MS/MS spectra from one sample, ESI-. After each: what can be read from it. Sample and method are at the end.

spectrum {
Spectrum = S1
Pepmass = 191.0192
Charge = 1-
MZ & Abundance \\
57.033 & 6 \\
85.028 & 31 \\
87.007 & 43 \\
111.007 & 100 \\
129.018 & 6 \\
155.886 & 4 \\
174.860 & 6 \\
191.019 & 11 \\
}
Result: The ion is C6H7O7-. A better scan would help confirm this. Elutes at 10 s.

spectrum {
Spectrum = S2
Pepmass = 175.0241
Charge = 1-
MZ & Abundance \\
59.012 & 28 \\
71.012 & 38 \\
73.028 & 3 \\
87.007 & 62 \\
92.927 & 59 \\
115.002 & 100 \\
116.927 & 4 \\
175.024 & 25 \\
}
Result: The ion is C6H7O6-. A better scan would help confirm this. Elutes at 11 s.

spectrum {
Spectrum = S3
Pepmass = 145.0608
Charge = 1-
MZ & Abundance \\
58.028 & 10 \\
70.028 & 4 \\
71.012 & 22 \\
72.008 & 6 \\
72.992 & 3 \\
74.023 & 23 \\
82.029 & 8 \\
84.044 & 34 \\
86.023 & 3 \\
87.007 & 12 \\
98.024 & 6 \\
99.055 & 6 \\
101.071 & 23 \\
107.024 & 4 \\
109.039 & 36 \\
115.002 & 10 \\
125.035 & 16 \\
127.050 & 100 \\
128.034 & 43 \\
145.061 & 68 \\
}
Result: Precursor loses NH3 to 128.034, H2O to 127.050, 2 H2O to 109.039, CO2 to 101.071. Formula: undetermined. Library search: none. Elutes at 11 s.

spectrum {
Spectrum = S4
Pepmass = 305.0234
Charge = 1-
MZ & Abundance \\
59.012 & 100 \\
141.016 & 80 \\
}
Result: Likely salt cluster ion: C8H12O8Na3-. A better scan would help confirm this. Confidence 0.95. Elutes at 11 s.

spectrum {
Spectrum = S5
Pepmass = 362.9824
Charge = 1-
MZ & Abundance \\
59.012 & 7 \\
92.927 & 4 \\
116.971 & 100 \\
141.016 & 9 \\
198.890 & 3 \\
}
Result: Likely salt cluster ion: C8H12O8ClNa4-. Confidence 0.97. Elutes at 14 s.

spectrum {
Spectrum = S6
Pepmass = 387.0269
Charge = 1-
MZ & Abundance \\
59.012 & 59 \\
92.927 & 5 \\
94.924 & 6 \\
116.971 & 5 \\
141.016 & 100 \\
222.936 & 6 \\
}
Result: Likely salt cluster ion: C10H15O10Na4-. Confidence 0.85. Elutes at 14 s.

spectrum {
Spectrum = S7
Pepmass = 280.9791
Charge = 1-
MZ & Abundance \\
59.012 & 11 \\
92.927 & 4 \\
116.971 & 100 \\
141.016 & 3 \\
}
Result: Likely salt cluster ion: C6H9O6ClNa3-. Confidence 0.95. Elutes at 14 s.

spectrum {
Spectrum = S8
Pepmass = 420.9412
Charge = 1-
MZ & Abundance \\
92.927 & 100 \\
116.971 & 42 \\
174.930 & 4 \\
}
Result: Likely inorganic or metal-containing ion. Confidence 0.80. Elutes at 15 s.

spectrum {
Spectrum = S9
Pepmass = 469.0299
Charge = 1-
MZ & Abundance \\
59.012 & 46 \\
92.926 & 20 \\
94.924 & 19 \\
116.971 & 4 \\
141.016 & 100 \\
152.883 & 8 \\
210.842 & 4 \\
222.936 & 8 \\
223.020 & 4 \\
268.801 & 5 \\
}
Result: Likely salt cluster ion: C12H18O12Na5-. Confidence 0.92. Elutes at 15 s.

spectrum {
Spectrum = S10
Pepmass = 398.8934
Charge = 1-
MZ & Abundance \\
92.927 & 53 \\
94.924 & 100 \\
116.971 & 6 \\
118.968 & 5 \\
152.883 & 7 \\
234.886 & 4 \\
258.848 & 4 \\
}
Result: Likely inorganic or metal-containing ion. Confidence 0.80. Elutes at 15 s.

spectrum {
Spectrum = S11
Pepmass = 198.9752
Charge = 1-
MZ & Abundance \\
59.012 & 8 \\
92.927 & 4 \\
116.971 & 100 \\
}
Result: Likely inorganic or metal-containing ion. Confidence 0.80. Elutes at 15 s.

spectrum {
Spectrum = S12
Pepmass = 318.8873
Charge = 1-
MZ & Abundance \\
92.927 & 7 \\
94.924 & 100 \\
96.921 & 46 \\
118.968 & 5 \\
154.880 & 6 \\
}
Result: Likely inorganic or metal-containing ion. Confidence 0.80. Elutes at 17 s.

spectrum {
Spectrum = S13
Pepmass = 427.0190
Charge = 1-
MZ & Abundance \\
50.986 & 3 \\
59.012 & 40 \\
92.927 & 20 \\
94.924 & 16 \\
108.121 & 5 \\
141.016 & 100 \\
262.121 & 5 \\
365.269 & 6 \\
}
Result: Likely salt cluster ion: C10H16O11Na5-. A better scan would help confirm this. Confidence 0.86. Elutes at 17 s.

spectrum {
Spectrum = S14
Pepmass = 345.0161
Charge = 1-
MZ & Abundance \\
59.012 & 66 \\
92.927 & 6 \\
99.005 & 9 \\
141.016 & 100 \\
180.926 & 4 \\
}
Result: Likely salt cluster ion: C8H13O9Na4-. Confidence 0.91. Elutes at 19 s.

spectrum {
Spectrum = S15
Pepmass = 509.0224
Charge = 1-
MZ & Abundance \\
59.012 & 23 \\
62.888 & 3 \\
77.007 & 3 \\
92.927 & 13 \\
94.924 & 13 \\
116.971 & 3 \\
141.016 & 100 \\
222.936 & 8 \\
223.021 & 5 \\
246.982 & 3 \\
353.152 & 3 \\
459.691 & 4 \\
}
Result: Likely salt cluster ion: C12H19O13Na6-. Confidence 0.65. Elutes at 19 s.

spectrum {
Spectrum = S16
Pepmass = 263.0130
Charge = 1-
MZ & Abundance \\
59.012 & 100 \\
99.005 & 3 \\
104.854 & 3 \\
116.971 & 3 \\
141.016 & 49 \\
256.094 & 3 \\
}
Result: Likely salt cluster ion: C6H10O7Na3-. Confidence 0.97. Elutes at 19 s.

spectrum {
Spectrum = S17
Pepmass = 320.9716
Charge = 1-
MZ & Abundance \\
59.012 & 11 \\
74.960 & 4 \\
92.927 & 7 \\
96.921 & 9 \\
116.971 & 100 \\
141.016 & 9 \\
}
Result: Likely inorganic or metal-containing ion. Confidence 0.80. Elutes at 19 s.

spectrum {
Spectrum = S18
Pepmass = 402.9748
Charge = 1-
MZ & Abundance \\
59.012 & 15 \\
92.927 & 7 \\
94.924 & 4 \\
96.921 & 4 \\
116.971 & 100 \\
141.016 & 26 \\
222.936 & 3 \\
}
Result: Likely inorganic or metal-containing ion. Confidence 0.80. Elutes at 19 s.

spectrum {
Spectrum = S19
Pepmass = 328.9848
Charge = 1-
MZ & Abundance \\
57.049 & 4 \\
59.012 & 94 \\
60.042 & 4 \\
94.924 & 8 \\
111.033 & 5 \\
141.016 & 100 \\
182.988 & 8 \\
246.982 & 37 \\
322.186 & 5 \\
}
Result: Ranked ion formulas (unconfirmed): C9H7N4O6P2- 0.49. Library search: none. Elutes at 20 s.

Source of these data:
Sample origin: Homo sapiens
Mass spectrometer: Thermo Scientific Q Exactive Orbitrap
Study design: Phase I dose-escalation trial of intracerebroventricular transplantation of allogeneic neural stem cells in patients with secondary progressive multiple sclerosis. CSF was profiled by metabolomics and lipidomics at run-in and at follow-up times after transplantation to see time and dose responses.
This injection: clinical group: secondary progressive multiple sclerosis; material: cerebrospinal fluid; time: 6 months after transplantation; treatment: intracerebroventricular transplantation of allogeneic neural stem cells; method: lipidomics negative mode
Dataset: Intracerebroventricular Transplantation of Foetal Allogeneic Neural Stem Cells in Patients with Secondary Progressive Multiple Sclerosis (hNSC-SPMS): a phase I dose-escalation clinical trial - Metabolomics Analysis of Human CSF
